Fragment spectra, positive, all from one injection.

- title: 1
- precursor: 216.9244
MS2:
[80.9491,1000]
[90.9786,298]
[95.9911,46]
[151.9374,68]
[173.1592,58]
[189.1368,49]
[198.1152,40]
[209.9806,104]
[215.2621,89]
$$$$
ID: Probably not a sample metabolite as such: salt cluster ion, C2H2O4ClNa4+. RT 867 s.

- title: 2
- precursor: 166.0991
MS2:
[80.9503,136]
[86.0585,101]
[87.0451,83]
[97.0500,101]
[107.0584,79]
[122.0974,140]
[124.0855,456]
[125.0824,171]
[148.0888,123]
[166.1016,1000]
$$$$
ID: Losses from the precursor: H2O to 148.0888. RT 869 s.

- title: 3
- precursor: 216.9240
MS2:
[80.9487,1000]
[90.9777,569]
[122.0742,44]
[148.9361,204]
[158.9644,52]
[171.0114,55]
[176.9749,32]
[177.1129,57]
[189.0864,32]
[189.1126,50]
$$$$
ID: Probably not a sample metabolite as such: salt cluster ion, C2H2O4ClNa4+. A better scan would help confirm this. RT 869 s.

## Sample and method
Instrument: maXis
Sample metadata: run type: blank
Title: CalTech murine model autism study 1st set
